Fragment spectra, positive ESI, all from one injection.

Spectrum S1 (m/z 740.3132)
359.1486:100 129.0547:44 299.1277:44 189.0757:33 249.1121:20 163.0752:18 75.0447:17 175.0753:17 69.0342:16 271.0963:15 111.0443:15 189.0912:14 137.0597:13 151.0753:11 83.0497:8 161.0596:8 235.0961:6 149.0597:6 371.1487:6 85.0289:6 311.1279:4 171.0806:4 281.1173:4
Fragments with one fitting formula: 85.0289 C4H5O2+, 83.0497 C5H7O+, 75.0447 C3H7O2+, 69.0342 C4H5O+. Candidate ion formulas, none certain: C35H50NO16+, score 0.30. RT = 5.7 min

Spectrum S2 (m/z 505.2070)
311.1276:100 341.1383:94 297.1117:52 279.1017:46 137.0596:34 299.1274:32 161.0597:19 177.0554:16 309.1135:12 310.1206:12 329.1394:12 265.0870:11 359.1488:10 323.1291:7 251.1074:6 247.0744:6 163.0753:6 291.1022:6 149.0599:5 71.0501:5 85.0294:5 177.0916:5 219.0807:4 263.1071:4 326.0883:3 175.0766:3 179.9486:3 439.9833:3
Tentative composition C26H33O10+. RT = 5.8 min.
Peak formulas, by exact mass: 71.0501 = C4H7O+; 85.0294 = C4H5O2+; 149.0599 = C9H9O2+; 161.0597 = C10H9O2+; 163.0753 = C10H11O2+; 177.0554 = C10H9O3+; 177.0916 = C11H13O2+; 247.0744 = C17H11O2+; 251.1074 = C17H15O2+; 265.0870 = C17H13O3+; 279.1017 = C18H15O3+; 297.1117 = C18H17O4+; 299.1274 = C18H19O4+; 309.1135 = C19H17O4+; 310.1206 = C19H18O4+•; 311.1276 = C19H19O4+; 323.1291 = C20H19O4+; 329.1394 = C19H21O5+; 341.1383 = C20H21O5+; 359.1488 = C20H23O6+

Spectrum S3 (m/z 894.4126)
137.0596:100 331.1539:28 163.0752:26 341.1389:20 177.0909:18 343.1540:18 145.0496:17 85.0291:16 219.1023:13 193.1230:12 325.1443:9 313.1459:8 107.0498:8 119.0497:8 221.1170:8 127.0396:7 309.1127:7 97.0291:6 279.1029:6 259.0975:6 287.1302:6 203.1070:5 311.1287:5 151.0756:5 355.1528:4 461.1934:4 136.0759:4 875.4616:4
Tentative composition C42H65NNaO18+. Another ion of the same compound would help confirm this. RT = 5.8 min.
Peak formulas, by exact mass: 85.0291 = C4H5O2+; 97.0291 = C5H5O2+; 107.0498 = C7H7O+; 119.0497 = C8H7O+; 127.0396 = C6H7O3+; 136.0759 = C8H10NO+; 145.0496 = C6H9O4+; 151.0756 = C9H11O2+; 163.0752 = C10H11O2+; 177.0909 = C11H13O2+; 193.1230 = C12H17O2+; 203.1070 = C13H15O2+; 219.1023 = C13H15O3+; 221.1170 = C13H17O3+; 259.0975 = C15H15O4+; 279.1029 = C18H15O3+; 309.1127 = C19H17O4+; 311.1287 = C19H19O4+; 325.1443 = C20H21O4+; 341.1389 = C20H21O5+

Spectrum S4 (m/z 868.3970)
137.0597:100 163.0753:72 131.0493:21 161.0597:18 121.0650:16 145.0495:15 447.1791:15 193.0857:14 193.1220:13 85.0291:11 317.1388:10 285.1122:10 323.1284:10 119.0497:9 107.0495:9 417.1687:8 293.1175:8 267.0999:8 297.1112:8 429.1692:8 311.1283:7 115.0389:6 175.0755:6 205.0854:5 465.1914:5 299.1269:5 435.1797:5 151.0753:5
Tentative composition C42H62NO18+. A better scan would help confirm this. RT = 5.8 min.
Peak formulas, by exact mass: 85.0291 = C4H5O2+; 107.0495 = C7H7O+; 115.0389 = C5H7O3+; 119.0497 = C8H7O+; 121.0650 = C8H9O+; 131.0493 = C9H7O+; 145.0495 = C6H9O4+; 151.0753 = C9H11O2+; 161.0597 = C10H9O2+; 163.0753 = C10H11O2+; 175.0755 = C11H11O2+; 193.0857 = C11H13O3+; 193.1220 = C12H17O2+; 205.0854 = C12H13O3+; 285.1122 = C17H17O4+; 293.1175 = C19H17O3+; 297.1112 = C18H17O4+; 299.1269 = C18H19O4+; 311.1283 = C19H19O4+; 317.1388 = C18H21O5+; 323.1284 = C20H19O4+; 417.1687 = C26H25O5+; 429.1692 = C27H25O5+; 435.1797 = C26H27O6+; 447.1791 = C27H27O6+; 465.1914 = C27H29O7+

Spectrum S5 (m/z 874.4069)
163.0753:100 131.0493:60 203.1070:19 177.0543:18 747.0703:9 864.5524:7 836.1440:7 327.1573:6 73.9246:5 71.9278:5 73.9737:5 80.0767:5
Tentative composition C39H65NNaO19+. Another ion of the same compound would help confirm this. RT = 5.9 min.
Peak formulas, by exact mass: 131.0493 = C9H7O+; 163.0753 = C10H11O2+; 177.0543 = C10H9O3+; 203.1070 = C13H15O2+

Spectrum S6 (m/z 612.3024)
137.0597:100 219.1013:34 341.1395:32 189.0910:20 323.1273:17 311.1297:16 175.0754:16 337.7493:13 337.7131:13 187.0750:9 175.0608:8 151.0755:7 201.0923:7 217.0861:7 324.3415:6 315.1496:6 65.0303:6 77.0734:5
Likely formula C30H42O12 ([M+NH4]+, ion C30H46NO12+). RT = 5.9 min.
Ranked candidates for C30H42O12 [M+NH4]+: CCCCOC(c1ccc(O)c(OC)c1)C1COC(c2ccc(O)c(OC)c2)C1COC1OC(CO)C(O)C(O)C1O (0.34); CCCCOC(c1ccc(O)c(OC)c1)C1COC(c2ccc(OC3OC(CO)C(O)C(O)C3O)c(OC)c2)C1CO (in silico) (0.05); not listed (0.61)
Peak formulas, by exact mass: 151.0755 = C9H11O2+; 175.0608 = C7H11O5+; 175.0754 = C11H11O2+; 187.0750 = C12H11O2+; 189.0910 = C12H13O2+; 201.0923 = C13H13O2+; 217.0861 = C13H13O3+; 219.1013 = C13H15O3+; 311.1297 = C19H19O4+; 323.1273 = C20H19O4+

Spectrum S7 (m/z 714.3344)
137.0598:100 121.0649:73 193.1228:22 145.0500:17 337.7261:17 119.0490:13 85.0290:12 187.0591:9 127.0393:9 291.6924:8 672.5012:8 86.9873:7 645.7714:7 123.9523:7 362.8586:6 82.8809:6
Fragments with one fitting formula: 127.0393 C6H7O3+, 85.0290 C4H5O2+. RT = 5.9 min

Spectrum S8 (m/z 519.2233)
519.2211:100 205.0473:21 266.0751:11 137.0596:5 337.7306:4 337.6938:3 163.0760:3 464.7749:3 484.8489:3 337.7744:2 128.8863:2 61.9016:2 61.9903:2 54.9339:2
Tentative composition C25H36NaO10+. A better scan would help confirm this. RT = 6.0 min.
Peak formulas, by exact mass: 163.0760 = C10H11O2+; 205.0473 = C9H10NaO4+; 266.0751 = C11H15NaO6+•; 519.2211 = precursor

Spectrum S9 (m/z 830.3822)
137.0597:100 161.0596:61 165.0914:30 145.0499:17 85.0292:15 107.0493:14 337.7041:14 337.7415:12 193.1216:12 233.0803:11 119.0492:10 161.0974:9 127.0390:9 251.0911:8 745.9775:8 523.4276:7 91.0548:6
Likely formula C39H56O18 ([M+NH4]+, ion C39H60NO18+). A better scan would help confirm this. RT = 6.0 min.
Peak formulas, by exact mass: 85.0292 = C4H5O2+; 91.0548 = C7H7+; 107.0493 = C7H7O+; 119.0492 = C8H7O+; 127.0390 = C6H7O3+; 145.0499 = C6H9O4+; 161.0596 = C10H9O2+; 165.0914 = C10H13O2+; 193.1216 = C12H17O2+; 233.0803 = C13H13O4+; 251.0911 = C13H15O5+

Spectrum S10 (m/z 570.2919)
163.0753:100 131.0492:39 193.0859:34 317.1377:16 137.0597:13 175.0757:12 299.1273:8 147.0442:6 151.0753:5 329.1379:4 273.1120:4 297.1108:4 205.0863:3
Candidate ion formulas, none certain: C28H44NO11+, score 0.41. RT = 6.0 min

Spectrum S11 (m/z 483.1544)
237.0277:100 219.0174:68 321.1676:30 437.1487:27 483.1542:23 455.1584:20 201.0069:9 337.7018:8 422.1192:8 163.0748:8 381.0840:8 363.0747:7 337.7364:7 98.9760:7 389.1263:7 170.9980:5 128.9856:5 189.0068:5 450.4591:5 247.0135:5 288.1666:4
Losses from the precursor: CO to 455.1584, CH2O2 to 437.1487. RT = 6.1 min

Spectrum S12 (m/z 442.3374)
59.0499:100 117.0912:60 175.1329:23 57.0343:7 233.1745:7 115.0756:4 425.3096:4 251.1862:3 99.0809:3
Likely PPG (7), CC(O)COC(C)COC(C)COC(C)COC(C)COC(C)COC(C)CO (C21H44O8, [M+NH4]+). Likely class: Organooxygen compounds. RT = 6.2 min.
Ranked candidates for C21H44O8 [M+NH4]+: PPG (7), CC(O)COC(C)COC(C)COC(C)COC(C)COC(C)COC(C)CO (0.86); CC(O)COCC(C)OCC(C)OCC(C)OCC(C)OCC(C)OCC(C)O (0.03); not listed (0.11)
Peak formulas, by exact mass: 57.0343 = C3H5O+; 59.0499 = C3H7O+; 115.0756 = C6H11O2+; 117.0912 = C6H13O2+; 175.1329 = C9H19O3+; 233.1745 = C12H25O4+; 425.3096 = C21H45O8+ (NH3 lost)

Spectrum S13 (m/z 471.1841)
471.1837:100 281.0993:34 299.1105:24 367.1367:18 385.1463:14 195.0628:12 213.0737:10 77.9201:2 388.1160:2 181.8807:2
Likely CC(O)CC(=O)OC(C)CC(=O)OC(C)CC(=O)OC(C)CC(=O)OC(C)CC(=O)O (C20H32O11, [M+Na]+). RT = 6.3 min.
Ranked candidates for C20H32O11 [M+Na]+: CC(O)CC(=O)OC(C)CC(=O)OC(C)CC(=O)OC(C)CC(=O)OC(C)CC(=O)O (0.78); not listed (0.22)
Peak formulas, by exact mass: 195.0628 = C8H12NaO4+; 213.0737 = C8H14NaO5+; 281.0993 = C12H18NaO6+; 299.1105 = C12H20NaO7+; 367.1367 = C16H24NaO8+; 385.1463 = C16H26NaO9+ (C4H6O2 lost); 471.1837 = precursor

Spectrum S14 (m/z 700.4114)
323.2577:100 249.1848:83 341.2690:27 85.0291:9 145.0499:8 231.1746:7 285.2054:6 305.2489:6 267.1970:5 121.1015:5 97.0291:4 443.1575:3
Likely formula C32H58O15 ([M+NH4]+, ion C32H62NO15+). RT = 6.5 min.
Peak formulas, by exact mass: 85.0291 = C4H5O2+; 121.1015 = C9H13+; 145.0499 = C6H9O4+; 231.1746 = C16H23O+; 249.1848 = C16H25O2+; 267.1970 = C16H27O3+; 285.2054 = C16H29O4+; 305.2489 = C20H33O2+; 323.2577 = C20H35O3+; 341.2690 = C20H37O4+

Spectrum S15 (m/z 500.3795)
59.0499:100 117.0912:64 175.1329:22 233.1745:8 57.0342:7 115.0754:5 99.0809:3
Likely PPG (8), CC(O)COC(C)COC(C)COC(C)COC(C)COC(C)COC(C)COC(C)CO (C24H50O9, [M+NH4]+). Likely class: Organooxygen compounds. RT = 6.7 min.
Ranked candidates for C24H50O9 [M+NH4]+: PPG (8), CC(O)COC(C)COC(C)COC(C)COC(C)COC(C)COC(C)COC(C)CO (0.72); CC(O)COC(C)COC(C)COC(C)COCC(C)OCC(C)OCC(C)OCC(C)O (0.06); not listed (0.22)
Peak formulas, by exact mass: 57.0342 = C3H5O+; 59.0499 = C3H7O+; 115.0754 = C6H11O2+; 117.0912 = C6H13O2+; 175.1329 = C9H19O3+; 233.1745 = C12H25O4+

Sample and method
Source: Illicium verum
Acquired on: Orbitrap Fusion
Study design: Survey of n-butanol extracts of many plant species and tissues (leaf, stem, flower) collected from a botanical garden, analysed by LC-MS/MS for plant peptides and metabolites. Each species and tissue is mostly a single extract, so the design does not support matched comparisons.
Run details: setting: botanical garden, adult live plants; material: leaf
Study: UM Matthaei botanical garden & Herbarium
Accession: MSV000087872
